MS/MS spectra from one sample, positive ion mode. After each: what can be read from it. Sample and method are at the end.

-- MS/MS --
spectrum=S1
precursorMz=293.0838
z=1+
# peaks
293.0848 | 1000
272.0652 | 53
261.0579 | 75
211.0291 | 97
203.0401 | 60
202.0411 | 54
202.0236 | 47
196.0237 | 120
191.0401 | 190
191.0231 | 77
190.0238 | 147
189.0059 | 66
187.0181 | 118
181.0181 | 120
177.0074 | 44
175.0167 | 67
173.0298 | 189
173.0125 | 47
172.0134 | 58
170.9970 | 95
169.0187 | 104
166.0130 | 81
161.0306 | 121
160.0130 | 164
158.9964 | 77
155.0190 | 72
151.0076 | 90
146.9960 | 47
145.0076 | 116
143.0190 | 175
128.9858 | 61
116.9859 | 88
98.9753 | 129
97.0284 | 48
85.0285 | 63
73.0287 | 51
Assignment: Mass differences fit CH4O to 261.0579. Low-mass fragments fit 97.0284 C5H5O2+, 85.0285 C4H5O2+, 73.0287 C3H5O2+. RT 17 s.

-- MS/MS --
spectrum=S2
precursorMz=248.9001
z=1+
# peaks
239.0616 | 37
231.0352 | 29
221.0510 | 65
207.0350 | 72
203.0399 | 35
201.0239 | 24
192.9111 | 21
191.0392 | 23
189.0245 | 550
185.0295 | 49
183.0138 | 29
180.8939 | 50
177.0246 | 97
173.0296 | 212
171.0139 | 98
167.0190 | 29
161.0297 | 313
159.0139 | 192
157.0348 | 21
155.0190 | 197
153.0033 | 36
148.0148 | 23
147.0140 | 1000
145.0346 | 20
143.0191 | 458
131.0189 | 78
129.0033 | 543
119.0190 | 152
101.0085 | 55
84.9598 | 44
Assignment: Likely inorganic or metal-containing ion. This scan alone may not settle the call. RT 13 s.

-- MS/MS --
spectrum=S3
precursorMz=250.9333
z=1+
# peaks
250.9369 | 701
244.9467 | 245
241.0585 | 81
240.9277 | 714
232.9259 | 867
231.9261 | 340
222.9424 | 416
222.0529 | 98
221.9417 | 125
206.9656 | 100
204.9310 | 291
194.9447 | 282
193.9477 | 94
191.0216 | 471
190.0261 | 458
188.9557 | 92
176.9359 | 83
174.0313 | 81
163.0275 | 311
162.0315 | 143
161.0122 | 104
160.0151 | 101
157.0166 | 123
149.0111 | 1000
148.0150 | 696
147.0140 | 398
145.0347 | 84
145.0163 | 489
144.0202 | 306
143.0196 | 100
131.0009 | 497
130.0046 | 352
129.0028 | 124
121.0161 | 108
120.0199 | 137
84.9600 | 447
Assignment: Likely inorganic or metal-containing ion. This scan alone may not settle the call. RT 13 s.

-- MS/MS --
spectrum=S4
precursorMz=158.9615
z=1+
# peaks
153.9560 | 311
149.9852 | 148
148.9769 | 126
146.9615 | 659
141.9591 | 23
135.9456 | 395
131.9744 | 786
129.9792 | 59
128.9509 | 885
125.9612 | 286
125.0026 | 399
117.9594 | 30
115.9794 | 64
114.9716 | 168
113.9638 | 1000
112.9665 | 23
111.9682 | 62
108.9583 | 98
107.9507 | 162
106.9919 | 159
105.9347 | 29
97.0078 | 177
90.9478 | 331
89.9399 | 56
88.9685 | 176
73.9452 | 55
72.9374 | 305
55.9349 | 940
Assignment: Likely inorganic or metal-containing ion. RT 3 s.

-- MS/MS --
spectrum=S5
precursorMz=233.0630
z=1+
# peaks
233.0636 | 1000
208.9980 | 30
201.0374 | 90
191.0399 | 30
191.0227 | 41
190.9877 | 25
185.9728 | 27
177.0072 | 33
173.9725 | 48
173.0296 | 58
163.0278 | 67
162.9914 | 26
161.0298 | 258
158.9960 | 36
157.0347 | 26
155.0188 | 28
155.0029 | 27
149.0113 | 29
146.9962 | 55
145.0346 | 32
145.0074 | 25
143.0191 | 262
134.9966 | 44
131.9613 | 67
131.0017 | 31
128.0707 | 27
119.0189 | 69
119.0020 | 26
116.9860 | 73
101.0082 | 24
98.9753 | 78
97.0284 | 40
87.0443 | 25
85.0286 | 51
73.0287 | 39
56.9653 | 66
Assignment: Ion C7H14NaO7+, likely [M+Na]+ of C7H14O7; structure open. RT 18 s.

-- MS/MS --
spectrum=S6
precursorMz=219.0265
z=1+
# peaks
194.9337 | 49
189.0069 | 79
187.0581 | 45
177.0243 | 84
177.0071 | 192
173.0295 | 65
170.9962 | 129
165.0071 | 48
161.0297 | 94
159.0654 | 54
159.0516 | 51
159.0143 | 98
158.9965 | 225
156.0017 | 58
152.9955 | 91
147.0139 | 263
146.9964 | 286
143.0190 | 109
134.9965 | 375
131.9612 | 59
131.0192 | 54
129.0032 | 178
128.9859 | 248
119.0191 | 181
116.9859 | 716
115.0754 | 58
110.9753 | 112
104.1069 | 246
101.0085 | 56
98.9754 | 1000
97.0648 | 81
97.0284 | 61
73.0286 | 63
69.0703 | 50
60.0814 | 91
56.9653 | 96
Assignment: Reads as calcium adduct ion (CaC3H12N2O5Na+). RT 15 s.

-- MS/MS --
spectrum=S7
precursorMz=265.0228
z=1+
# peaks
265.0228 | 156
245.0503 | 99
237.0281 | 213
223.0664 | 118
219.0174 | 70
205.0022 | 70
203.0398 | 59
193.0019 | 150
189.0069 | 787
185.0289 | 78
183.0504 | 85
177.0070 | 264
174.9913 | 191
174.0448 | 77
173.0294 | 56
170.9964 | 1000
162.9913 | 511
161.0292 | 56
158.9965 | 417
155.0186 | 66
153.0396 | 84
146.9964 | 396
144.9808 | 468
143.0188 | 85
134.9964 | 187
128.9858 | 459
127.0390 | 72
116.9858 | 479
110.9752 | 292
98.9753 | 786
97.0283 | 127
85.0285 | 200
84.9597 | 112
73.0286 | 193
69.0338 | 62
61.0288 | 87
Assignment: Reads as calcium adduct ion (CaC7H13O8+). RT 16 s.

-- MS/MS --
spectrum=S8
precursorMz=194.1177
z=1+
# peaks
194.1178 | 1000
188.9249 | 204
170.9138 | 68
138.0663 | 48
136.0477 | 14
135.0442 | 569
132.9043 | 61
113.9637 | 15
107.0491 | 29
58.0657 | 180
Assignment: Tentatively (4-carboxyphenyl)methyl-trimethylazanium, C[N+](C)(C)Cc1ccc(C(=O)O)cc1 or a related isomer (C11H16NO2, [M]+). RT 3 s.
Possible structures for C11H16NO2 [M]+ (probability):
(4-carboxyphenyl)methyl-trimethylazanium, C[N+](C)(C)Cc1ccc(C(=O)O)cc1 0.39
(3-carboxyphenyl)methyl-trimethylazanium, C[N+](C)(C)Cc1cccc(C(=O)O)c1 0.03
other 0.58
Assigned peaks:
194.1178: C11H16NO2+ (precursor)
135.0442: C8H7O2+ (C3H9N lost)
107.0491: C7H7O+ (C4H9NO lost)
58.0657: C3H8N+ (C8H8O2 lost)

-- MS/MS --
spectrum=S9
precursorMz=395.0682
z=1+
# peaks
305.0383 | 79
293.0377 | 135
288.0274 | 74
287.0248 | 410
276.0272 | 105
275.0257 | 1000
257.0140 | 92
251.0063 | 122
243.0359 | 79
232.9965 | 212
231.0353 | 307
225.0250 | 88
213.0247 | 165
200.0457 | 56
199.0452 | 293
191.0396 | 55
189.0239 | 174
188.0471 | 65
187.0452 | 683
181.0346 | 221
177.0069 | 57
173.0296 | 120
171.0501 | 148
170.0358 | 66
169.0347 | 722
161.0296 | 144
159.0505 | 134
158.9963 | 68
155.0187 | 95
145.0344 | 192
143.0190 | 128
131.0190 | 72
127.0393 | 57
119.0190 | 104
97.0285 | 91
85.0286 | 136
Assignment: Low-mass fragments fit 127.0393 C6H7O3+, 97.0285 C5H5O2+, 85.0286 C4H5O2+. Formula candidates: C14H16N2NaO10+ (score 0.10, explains 100%). RT 20 s.

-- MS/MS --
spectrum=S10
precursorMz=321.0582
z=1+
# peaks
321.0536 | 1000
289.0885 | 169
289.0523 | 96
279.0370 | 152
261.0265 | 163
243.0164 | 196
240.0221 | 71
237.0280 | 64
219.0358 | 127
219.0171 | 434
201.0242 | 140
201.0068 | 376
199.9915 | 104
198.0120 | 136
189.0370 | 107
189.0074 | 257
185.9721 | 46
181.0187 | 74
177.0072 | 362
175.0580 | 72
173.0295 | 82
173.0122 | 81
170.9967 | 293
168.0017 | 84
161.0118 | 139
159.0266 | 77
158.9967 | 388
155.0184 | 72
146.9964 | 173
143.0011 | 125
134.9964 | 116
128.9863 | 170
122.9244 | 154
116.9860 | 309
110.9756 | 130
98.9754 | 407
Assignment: Likely metal adduct ion. RT 16 s.

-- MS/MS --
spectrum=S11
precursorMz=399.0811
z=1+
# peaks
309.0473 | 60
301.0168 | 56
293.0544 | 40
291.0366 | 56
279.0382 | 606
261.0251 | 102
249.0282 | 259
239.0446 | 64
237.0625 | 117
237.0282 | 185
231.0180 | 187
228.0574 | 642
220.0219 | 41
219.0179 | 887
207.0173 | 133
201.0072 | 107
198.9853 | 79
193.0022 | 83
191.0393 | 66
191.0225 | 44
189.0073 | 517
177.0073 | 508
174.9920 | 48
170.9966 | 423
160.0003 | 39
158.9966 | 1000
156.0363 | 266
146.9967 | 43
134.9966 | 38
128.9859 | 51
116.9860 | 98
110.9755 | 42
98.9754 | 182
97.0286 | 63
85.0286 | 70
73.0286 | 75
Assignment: Likely metal adduct ion. RT 18 s.

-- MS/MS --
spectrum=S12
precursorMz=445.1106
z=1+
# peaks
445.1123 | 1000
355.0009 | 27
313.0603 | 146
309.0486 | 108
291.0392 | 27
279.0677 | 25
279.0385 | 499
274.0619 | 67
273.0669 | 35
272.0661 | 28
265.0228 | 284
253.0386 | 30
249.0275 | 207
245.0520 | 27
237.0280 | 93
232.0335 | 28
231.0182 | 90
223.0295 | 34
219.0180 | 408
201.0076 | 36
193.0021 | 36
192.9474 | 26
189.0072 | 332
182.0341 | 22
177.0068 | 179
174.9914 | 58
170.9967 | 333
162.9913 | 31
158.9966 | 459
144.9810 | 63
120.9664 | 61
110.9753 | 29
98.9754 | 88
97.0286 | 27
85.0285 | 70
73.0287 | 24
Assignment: Likely metal adduct ion. RT 16 s.

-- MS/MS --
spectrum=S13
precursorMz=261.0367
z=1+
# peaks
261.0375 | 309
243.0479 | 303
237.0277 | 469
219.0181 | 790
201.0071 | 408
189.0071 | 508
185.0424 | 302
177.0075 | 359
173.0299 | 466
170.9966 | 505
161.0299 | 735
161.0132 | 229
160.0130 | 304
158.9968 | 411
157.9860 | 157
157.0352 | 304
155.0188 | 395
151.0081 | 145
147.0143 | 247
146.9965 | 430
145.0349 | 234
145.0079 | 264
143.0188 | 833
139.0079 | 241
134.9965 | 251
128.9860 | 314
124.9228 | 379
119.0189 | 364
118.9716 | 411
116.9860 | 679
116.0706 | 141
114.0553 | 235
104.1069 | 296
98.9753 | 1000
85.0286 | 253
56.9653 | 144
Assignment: Best ion formula, uncertain: C6H14O9P+. This scan alone may not settle the call. RT 15 s.

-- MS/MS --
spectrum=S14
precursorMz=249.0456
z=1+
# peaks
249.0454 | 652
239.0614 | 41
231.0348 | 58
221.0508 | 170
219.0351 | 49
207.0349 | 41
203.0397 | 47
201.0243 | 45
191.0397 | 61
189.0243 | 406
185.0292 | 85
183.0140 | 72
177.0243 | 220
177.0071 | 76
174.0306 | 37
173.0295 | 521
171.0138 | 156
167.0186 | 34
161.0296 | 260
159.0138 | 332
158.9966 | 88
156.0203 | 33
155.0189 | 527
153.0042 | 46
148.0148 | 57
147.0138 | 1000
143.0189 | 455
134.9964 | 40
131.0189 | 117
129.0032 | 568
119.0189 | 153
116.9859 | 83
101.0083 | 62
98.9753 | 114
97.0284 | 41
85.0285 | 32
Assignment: Mass differences fit CO to 221.0508, C2H4O2 to 189.0243. RT 17 s.

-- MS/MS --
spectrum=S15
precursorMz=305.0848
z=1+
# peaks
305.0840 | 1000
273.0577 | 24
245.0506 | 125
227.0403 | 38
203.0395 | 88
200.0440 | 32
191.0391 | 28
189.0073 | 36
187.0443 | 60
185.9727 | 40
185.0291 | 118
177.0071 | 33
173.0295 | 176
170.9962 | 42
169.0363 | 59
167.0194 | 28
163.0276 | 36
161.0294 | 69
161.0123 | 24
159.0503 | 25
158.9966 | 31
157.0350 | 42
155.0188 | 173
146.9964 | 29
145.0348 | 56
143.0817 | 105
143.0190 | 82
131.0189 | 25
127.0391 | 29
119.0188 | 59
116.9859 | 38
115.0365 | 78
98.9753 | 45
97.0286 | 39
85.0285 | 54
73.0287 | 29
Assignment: Low-mass fragments fit 143.0817 C6H11N2O2+, 127.0391 C6H7O3+, 97.0286 C5H5O2+, 85.0285 C4H5O2+, 73.0287 C3H5O2+. RT 18 s.

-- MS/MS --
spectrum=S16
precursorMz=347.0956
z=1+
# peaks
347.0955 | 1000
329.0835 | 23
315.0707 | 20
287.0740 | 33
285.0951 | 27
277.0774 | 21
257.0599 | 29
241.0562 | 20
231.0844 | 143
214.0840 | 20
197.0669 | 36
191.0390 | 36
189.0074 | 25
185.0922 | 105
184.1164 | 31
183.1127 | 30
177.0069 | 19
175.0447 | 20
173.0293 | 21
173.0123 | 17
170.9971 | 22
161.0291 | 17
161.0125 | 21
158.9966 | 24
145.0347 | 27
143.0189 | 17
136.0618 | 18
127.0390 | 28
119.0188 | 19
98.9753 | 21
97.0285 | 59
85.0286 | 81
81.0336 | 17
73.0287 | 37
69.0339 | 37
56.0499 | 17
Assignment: Best ion formula, uncertain: C12H20NaO10+. This scan alone may not settle the call. RT 20 s.

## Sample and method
Instrument: Q Exactive
Method: C18 RP-UHPLC Q Exactive positive
Run type: blank
Data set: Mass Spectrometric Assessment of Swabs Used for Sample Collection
Tags: Swab, metabolomics, GNPS, feces
